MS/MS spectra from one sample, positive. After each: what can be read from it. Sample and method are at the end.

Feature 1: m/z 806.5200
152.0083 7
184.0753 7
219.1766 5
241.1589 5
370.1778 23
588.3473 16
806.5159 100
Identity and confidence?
Tentatively CC(C)Cc1cc(Cn2c(=O)n(Cc3cc(CC(C)C)c(O)c(C(C)(C)C)c3)c(=O)n(Cc3cc(CC(C)C)c(O)c(C(C)(C)C)c3)c2=O)cc(C(C)(C)C)c1O or a related isomer (C48H69N3O6, [M+Na]+). Retention 57.3 min.
Candidates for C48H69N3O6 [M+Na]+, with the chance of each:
- Irganox 3114, CC(C)(C)c1cc(Cn2c(=O)n(Cc3cc(C(C)(C)C)c(O)c(C(C)(C)C)c3)c(=O)n(Cc3cc(C(C)(C)C)c(O)c(C(C)(C)C)c3)c2=O)cc(C(C)(C)C)c1O, p=0.30
- CC(C)Cc1cc(Cn2c(=O)n(Cc3cc(CC(C)C)c(O)c(C(C)(C)C)c3)c(=O)n(Cc3cc(CC(C)C)c(O)c(C(C)(C)C)c3)c2=O)cc(C(C)(C)C)c1O, p=0.03
- other, p=0.67
Peak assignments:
- 152.0083: C3H3N3NaO3+
- 806.5159: C48H69N3NaO6+ (precursor)

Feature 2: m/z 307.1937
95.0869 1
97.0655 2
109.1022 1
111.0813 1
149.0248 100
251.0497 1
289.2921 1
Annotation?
Ion C18H27O4+, likely [M+H]+ of C18H26O4; structure open. Retention 56.9 min.
Candidates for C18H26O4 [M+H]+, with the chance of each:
- Dipentyl phthalate, CCCCCOC(=O)c1ccccc1C(=O)OCCCCC, p=0.30
- Diisopentyl phthalate, CC(C)CCOC(=O)c1ccccc1C(=O)OCCC(C)C, p=0.04
- 1-O-butyl 2-O-hexyl benzene-1,2-dicarboxylate, CCCCCCOC(=O)c1ccccc1C(=O)OCCCC, p=0.03
- other, p=0.63
Peak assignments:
- 149.0248: C8H5O3+ (loss of C10H22O)

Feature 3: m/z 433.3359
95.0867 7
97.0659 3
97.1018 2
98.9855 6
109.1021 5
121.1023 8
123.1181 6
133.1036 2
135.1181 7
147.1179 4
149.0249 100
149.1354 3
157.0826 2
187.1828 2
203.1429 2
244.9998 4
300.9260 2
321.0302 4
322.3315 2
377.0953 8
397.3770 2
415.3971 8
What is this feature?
Ion formula probably C27H45O4+. Retention 57.3 min.
Peak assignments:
- 95.0867: C7H11+
- 109.1021: C8H13+
- 121.1023: C9H13+
- 123.1181: C9H15+
- 135.1181: C10H15+
- 149.0249: C8H5O3+

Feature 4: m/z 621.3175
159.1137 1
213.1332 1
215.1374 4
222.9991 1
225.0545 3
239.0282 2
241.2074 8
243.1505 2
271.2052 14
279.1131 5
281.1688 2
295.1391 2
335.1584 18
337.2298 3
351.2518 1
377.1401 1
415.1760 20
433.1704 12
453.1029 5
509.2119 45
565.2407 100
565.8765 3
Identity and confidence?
Composition C33H51O7P2+; not identified further. A better scan would help confirm this. Some main peaks are unassigned, so the spectrum may be mixed. Retention 57.6 min.

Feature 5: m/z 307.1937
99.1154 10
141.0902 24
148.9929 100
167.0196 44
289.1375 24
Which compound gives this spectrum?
Composition C18H27O4+; not identified further. A better scan would help confirm this. Some main peaks are unassigned, so the spectrum may be mixed. Retention 56.9 min.

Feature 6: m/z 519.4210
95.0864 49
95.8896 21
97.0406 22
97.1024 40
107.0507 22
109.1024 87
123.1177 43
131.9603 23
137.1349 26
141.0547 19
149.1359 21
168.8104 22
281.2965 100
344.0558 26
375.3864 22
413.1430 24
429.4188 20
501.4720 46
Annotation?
Small ions: 149.1359 C11H17+, 137.1349 C10H17+, 97.1024 C7H13+. Candidate ion formulas, none certain: C31H55N2O4+ (score 0.16, explains 70%). Retention 58.8 min.

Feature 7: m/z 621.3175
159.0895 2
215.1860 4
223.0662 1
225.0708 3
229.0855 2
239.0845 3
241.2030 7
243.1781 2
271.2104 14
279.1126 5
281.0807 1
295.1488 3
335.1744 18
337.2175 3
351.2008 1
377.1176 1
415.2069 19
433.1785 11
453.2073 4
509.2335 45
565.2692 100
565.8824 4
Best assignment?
Composition C33H51O7P2+; not identified further. A better scan would help confirm this. Retention 57.6 min.

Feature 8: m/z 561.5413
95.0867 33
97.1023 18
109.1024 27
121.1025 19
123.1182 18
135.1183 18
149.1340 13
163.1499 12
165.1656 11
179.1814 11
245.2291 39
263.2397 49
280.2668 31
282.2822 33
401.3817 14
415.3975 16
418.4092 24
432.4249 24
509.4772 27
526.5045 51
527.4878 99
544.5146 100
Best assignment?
Ion C36H69N2O2+, likely [M+H]+ of C36H68N2O2; structure open. Retention 58.2 min.
Peak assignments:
- 95.0867: C7H11+
- 97.1023: C7H13+
- 109.1024: C8H13+
- 121.1025: C9H13+
- 123.1182: C9H15+
- 135.1183: C10H15+
- 149.1340: C11H17+
- 163.1499: C12H19+
- 165.1656: C12H21+
- 179.1814: C13H23+
- 245.2291: C18H29+
- 263.2397: C18H31O+
- 280.2668: C18H34NO+
- 282.2822: C18H36NO+
- 401.3817: C28H49O+ (loss of C8H20N2O)
- 415.3975: C29H51O+ (loss of C7H18N2O)
- 418.4092: C28H52NO+ (loss of C8H17NO)
- 432.4249: C29H54NO+ (loss of C7H15NO)
- 526.5045: C36H64NO+ (loss of H2O + NH3)
- 544.5146: C36H66NO2+ (loss of NH3)

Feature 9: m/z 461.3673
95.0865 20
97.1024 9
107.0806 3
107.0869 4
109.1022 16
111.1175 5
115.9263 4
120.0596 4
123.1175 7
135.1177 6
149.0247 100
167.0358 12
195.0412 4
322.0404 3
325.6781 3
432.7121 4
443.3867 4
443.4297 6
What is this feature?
Ion C29H49O4+, likely [M+H]+ of C29H48O4; structure open. Retention 58.1 min.
Candidates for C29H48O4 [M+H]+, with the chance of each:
- 1-O-decyl 2-O-undecyl benzene-1,2-dicarboxylate, CCCCCCCCCCCOC(=O)c1ccccc1C(=O)OCCCCCCCCCC, p=0.19
- 2-henicosoxycarbonylbenzoic acid, CCCCCCCCCCCCCCCCCCCCCOC(=O)c1ccccc1C(=O)O, p=0.07
- 1-O-decyl 2-O-(9-methyldecyl) benzene-1,2-dicarboxylate, CCCCCCCCCCOC(=O)c1ccccc1C(=O)OCCCCCCCCC(C)C, p=0.03
- other, p=0.71
Peak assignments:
- 95.0865: C7H11+
- 97.1024: C7H13+
- 109.1022: C8H13+
- 111.1175: C8H15+
- 123.1175: C9H15+
- 135.1177: C10H15+
- 149.0247: C8H5O3+
- 167.0358: C8H7O4+

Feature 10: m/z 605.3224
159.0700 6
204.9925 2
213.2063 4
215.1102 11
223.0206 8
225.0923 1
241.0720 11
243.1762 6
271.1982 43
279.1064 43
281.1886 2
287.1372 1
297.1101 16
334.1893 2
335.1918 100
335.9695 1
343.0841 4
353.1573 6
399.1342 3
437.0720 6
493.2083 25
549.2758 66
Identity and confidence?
[M+H]+ of C33H50O6P2, probably Bis (2,4-di-tert-butylphenyl) pentaerythritol diphosphite, CC(C)(C)c1ccc(OP2OCC3(CO2)COP(Oc2ccc(C(C)(C)C)cc2C(C)(C)C)OC3)c(C(C)(C)C)c1. A better scan would help confirm this. Retention 58.9 min.
Candidates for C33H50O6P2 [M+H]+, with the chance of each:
- Bis (2,4-di-tert-butylphenyl) pentaerythritol diphosphite, CC(C)(C)c1ccc(OP2OCC3(CO2)COP(Oc2ccc(C(C)(C)C)cc2C(C)(C)C)OC3)c(C(C)(C)C)c1, p=0.73
- other, p=0.27
Peak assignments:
- 215.1102: C14H15O2+
- 243.1762: C17H23O+

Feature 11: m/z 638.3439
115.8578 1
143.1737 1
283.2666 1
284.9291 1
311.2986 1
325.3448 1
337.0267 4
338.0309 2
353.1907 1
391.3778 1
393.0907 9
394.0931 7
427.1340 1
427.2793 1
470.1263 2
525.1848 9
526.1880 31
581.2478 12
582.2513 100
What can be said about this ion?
Ion formula probably C33H54NO7P2+. Another ion of the same compound would help confirm this. Some main peaks are unassigned, so the spectrum may be mixed. Retention 57.7 min.

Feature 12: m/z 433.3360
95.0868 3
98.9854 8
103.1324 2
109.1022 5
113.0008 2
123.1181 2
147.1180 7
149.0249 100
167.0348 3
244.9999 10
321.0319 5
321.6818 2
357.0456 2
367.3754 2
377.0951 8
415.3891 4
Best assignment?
Candidate ion formulas, none certain: C27H45O4+ (score 0.18, explains 50%). Retention 58.3 min.

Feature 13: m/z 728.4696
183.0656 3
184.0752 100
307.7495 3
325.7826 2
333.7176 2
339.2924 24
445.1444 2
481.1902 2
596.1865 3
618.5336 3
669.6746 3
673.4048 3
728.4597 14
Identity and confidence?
Candidate ion formulas, none certain: C49H62NO4+ (score 0.08, explains 58%). Retention 57.4 min.

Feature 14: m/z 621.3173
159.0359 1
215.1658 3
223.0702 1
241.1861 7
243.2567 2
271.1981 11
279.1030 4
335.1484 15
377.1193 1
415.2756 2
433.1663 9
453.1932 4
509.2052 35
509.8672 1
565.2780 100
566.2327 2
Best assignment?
Composition C33H51O7P2+; not identified further. A better scan would help confirm this. Some main peaks are unassigned, so the spectrum may be mixed. Retention 58.7 min.

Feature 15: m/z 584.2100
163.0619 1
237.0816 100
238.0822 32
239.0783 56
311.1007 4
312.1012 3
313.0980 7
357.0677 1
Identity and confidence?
Candidate ion formulas, none certain: C37H30NO6+ (score 0.09, explains 100%). Retention 58.3 min.

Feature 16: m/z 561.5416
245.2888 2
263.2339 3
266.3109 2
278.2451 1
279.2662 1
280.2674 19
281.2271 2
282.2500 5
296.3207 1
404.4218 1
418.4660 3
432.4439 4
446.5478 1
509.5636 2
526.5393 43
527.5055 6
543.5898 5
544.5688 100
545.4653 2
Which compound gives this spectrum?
Ion formula probably C36H69N2O2+. A better scan would help confirm this. Some main peaks are unassigned, so the spectrum may be mixed. Retention 57.3 min.

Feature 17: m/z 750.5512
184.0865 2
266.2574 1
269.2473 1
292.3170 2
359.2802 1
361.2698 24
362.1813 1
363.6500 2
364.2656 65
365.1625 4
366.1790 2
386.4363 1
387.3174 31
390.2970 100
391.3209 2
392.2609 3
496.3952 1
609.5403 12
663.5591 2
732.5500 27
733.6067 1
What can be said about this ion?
Ion formula probably C43H77NO7P+. Retention 58.6 min.
Peak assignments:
- 609.5403: C38H74O3P+ (loss of C5H3NO4)

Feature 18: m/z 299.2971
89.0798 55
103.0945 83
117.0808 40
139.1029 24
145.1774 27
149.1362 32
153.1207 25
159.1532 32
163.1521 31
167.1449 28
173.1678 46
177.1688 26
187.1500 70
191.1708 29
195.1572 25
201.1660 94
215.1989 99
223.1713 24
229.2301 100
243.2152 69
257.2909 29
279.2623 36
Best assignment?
Composition C19H39O2+; not identified further. A better scan would help confirm this. Some main peaks are unassigned, so the spectrum may be mixed. Retention 57.7 min.

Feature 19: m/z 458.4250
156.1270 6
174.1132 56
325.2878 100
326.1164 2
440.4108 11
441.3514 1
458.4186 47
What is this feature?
Composition C27H56NO4+; not identified further. A better scan would help confirm this. Retention 56.8 min.

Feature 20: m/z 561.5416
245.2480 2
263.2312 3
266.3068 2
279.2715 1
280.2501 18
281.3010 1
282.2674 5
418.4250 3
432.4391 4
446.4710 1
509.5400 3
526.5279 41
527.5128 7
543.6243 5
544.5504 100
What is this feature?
Ion formula probably C36H69N2O2+. A better scan would help confirm this. Some main peaks are unassigned, so the spectrum may be mixed. Retention 57.3 min.

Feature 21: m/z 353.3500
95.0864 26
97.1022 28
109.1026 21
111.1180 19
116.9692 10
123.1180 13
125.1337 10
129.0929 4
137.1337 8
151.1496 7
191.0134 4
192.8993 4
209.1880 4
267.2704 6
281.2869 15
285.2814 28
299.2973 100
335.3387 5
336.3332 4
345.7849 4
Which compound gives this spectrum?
Small ions: 125.1337 C9H17+, 111.1180 C8H15+, 97.1022 C7H13+. Retention 56.8 min.

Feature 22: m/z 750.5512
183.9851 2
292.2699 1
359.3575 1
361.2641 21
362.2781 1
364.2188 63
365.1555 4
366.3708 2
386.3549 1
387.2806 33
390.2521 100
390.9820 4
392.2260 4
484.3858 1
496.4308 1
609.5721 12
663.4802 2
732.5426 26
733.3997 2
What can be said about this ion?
Composition C43H77NO7P+; not identified further. A better scan would help confirm this. Retention 58.6 min.

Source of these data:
Organism or sample type: Mus musculus
Mass spectrometer: LTQ Orbitrap Velos
Preparation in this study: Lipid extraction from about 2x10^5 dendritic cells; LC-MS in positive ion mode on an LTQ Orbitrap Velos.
This injection: time: 12 h; material: dendritic cells; treatment: West Nile virus wild type (WNV-NY); method: lipidomics, positive mode, LTQ Orbitrap Velos
Project: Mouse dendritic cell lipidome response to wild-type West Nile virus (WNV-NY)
